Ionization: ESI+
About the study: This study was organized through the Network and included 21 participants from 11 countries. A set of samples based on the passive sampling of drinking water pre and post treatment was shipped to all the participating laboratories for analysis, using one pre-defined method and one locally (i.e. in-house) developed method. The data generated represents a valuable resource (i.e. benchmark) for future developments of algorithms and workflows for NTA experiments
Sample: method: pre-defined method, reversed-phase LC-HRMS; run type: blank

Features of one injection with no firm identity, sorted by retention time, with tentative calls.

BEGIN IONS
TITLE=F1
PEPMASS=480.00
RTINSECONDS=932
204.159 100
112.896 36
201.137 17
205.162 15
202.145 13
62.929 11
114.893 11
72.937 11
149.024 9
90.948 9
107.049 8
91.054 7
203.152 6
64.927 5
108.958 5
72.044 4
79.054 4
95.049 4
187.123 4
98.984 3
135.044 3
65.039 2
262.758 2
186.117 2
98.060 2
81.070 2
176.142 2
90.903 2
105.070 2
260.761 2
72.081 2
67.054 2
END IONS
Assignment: Fragments with one fitting formula: 107.049 C7H7O+, 91.054 C7H7+.

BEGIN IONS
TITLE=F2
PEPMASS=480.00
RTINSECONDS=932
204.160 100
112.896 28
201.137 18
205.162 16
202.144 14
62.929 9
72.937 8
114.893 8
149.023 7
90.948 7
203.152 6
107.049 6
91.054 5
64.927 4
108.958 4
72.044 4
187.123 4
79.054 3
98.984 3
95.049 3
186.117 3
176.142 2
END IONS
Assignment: Fragments with one fitting formula: 107.049 C7H7O+, 91.054 C7H7+.

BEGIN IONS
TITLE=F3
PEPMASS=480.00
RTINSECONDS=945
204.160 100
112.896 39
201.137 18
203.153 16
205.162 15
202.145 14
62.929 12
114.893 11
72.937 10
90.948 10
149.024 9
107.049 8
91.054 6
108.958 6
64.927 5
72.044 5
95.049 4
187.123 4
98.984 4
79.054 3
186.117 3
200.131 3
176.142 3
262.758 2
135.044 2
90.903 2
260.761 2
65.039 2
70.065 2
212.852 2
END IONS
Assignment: Fragments with one fitting formula: 107.049 C7H7O+, 91.054 C7H7+.

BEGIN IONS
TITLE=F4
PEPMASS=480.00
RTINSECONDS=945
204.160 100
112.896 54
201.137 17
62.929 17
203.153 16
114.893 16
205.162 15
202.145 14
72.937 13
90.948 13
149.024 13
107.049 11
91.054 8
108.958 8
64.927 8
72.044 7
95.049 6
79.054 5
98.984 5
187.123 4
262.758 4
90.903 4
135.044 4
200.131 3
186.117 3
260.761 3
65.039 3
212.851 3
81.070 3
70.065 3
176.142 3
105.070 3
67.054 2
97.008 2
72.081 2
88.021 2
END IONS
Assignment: Fragments with one fitting formula: 107.049 C7H7O+, 95.049 C6H7O+, 91.054 C7H7+, 79.054 C6H7+, 72.044 C3H6NO+.

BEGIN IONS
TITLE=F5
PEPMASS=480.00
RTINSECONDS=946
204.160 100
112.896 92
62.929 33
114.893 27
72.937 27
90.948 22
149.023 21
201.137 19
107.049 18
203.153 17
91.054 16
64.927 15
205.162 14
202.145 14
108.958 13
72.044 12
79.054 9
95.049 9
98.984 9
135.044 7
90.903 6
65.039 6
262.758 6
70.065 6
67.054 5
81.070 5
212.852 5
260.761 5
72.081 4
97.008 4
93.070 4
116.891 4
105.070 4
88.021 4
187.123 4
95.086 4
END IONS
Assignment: Fragments with one fitting formula: 107.049 C7H7O+, 95.049 C6H7O+, 91.054 C7H7+, 81.070 C6H9+, 79.054 C6H7+, 72.044 C3H6NO+, 70.065 C4H8N+, 67.054 C5H7+, 65.039 C5H5+.

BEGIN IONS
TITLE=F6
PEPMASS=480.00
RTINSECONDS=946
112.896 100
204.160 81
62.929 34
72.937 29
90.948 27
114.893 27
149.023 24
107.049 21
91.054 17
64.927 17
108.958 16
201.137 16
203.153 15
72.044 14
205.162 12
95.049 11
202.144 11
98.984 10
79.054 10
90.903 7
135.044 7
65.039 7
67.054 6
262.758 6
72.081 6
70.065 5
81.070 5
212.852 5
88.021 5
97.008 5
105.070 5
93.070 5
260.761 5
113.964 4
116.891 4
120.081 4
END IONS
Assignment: Fragments with one fitting formula: 107.049 C7H7O+, 95.049 C6H7O+, 91.054 C7H7+, 81.070 C6H9+, 79.054 C6H7+, 72.081 C4H10N+, 72.044 C3H6NO+, 70.065 C4H8N+, 67.054 C5H7+, 65.039 C5H5+.

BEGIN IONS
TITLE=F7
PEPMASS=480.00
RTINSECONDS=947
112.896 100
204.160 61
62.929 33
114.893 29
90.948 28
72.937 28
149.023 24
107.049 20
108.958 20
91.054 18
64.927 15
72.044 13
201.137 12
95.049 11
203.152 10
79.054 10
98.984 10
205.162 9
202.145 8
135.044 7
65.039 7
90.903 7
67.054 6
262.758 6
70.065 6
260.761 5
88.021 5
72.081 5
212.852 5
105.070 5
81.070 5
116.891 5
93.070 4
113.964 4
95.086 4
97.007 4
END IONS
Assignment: Fragments with one fitting formula: 149.023 C8H5O3+, 107.049 C7H7O+, 105.070 C8H9+, 95.049 C6H7O+, 91.054 C7H7+, 79.054 C6H7+, 72.081 C4H10N+, 72.044 C3H6NO+, 70.065 C4H8N+, 67.054 C5H7+, 65.039 C5H5+.

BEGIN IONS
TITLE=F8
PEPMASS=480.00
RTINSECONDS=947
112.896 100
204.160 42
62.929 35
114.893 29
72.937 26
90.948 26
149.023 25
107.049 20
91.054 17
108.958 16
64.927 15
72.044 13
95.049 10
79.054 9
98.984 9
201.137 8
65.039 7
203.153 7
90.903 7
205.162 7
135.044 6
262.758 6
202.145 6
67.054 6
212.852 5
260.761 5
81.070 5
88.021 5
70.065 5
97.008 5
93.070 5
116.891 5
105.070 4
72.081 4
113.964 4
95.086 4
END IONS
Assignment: Fragments with one fitting formula: 107.049 C7H7O+, 95.049 C6H7O+, 91.054 C7H7+, 79.054 C6H7+, 72.044 C3H6NO+, 67.054 C5H7+, 65.039 C5H5+.

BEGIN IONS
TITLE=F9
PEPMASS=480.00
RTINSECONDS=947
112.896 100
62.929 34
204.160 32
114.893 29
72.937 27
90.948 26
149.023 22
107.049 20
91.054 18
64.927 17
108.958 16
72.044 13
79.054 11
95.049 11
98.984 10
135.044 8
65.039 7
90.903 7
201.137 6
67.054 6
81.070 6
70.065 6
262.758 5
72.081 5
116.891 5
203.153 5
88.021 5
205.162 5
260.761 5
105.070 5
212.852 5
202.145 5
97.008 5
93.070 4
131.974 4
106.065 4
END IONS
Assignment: Fragments with one fitting formula: 149.023 C8H5O3+, 107.049 C7H7O+, 95.049 C6H7O+, 91.054 C7H7+, 81.070 C6H9+, 79.054 C6H7+, 72.081 C4H10N+, 72.044 C3H6NO+, 70.065 C4H8N+, 67.054 C5H7+, 65.039 C5H5+.

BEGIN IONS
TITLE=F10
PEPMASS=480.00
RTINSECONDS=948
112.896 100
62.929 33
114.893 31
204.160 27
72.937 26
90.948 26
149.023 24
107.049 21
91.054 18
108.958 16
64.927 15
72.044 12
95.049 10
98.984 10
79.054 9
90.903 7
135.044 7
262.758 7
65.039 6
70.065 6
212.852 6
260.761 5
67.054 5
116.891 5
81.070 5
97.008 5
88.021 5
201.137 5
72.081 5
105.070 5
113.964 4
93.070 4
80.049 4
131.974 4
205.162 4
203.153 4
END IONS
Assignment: Fragments with one fitting formula: 107.049 C7H7O+, 95.049 C6H7O+, 91.054 C7H7+, 81.070 C6H9+, 79.054 C6H7+, 72.044 C3H6NO+, 70.065 C4H8N+, 67.054 C5H7+, 65.039 C5H5+.

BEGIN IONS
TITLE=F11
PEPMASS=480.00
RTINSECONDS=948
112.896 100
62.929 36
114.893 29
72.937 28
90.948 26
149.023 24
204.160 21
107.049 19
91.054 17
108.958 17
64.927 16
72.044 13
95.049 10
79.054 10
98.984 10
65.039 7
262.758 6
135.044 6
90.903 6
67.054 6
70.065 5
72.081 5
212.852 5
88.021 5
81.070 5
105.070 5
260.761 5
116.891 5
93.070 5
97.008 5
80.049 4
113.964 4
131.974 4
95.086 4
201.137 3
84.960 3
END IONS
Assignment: Fragments with one fitting formula: 107.049 C7H7O+, 95.049 C6H7O+, 91.054 C7H7+, 79.054 C6H7+, 72.081 C4H10N+, 72.044 C3H6NO+, 70.065 C4H8N+, 67.054 C5H7+, 65.039 C5H5+.

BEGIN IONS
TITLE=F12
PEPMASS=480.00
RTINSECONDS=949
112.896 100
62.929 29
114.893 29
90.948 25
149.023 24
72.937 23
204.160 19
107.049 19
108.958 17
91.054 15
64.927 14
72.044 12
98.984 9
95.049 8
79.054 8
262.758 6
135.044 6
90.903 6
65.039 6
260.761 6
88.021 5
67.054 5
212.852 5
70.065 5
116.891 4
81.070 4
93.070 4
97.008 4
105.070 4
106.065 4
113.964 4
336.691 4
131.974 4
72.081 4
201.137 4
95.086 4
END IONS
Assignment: Fragments with one fitting formula: 107.049 C7H7O+, 95.049 C6H7O+, 91.054 C7H7+, 79.054 C6H7+, 72.044 C3H6NO+, 65.039 C5H5+.

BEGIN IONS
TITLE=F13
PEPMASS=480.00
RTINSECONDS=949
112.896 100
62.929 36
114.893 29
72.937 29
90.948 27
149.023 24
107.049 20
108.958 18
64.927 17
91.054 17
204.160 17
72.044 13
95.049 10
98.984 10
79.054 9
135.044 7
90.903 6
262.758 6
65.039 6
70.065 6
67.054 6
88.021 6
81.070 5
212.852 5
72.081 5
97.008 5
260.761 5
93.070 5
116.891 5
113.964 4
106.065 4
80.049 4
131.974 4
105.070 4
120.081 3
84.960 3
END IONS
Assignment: Fragments with one fitting formula: 107.049 C7H7O+, 95.049 C6H7O+, 91.054 C7H7+, 81.070 C6H9+, 79.054 C6H7+, 72.081 C4H10N+, 72.044 C3H6NO+, 70.065 C4H8N+, 67.054 C5H7+, 65.039 C5H5+.

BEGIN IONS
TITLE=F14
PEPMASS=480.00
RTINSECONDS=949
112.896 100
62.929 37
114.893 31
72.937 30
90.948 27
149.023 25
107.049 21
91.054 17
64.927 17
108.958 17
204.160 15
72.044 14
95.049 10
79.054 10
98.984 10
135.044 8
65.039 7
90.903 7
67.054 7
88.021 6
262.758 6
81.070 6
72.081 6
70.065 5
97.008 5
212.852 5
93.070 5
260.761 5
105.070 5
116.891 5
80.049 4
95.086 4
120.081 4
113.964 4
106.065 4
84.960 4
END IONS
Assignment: Fragments with one fitting formula: 107.049 C7H7O+, 95.049 C6H7O+, 93.070 C7H9+, 91.054 C7H7+, 81.070 C6H9+, 79.054 C6H7+, 72.081 C4H10N+, 72.044 C3H6NO+, 70.065 C4H8N+, 67.054 C5H7+, 65.039 C5H5+.

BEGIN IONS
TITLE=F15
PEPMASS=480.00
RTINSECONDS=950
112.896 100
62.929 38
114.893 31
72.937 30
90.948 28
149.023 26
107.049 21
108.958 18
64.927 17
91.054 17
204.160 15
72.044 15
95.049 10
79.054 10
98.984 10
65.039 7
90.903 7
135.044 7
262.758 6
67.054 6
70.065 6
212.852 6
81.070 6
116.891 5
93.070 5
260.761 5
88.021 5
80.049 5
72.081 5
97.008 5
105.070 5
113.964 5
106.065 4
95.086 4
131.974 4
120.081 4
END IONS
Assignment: Fragments with one fitting formula: 107.049 C7H7O+, 95.049 C6H7O+, 93.070 C7H9+, 91.054 C7H7+, 81.070 C6H9+, 80.049 C5H6N+, 79.054 C6H7+, 72.044 C3H6NO+, 70.065 C4H8N+, 67.054 C5H7+, 65.039 C5H5+.

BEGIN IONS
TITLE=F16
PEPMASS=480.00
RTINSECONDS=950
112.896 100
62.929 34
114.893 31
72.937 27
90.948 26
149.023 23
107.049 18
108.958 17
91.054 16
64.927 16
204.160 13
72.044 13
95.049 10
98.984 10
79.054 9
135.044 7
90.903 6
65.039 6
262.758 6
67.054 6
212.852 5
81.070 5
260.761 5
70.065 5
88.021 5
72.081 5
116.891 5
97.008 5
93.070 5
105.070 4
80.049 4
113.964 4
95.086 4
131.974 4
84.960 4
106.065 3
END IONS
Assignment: Fragments with one fitting formula: 107.049 C7H7O+, 95.049 C6H7O+, 91.054 C7H7+, 81.070 C6H9+, 79.054 C6H7+, 72.044 C3H6NO+, 67.054 C5H7+, 65.039 C5H5+.
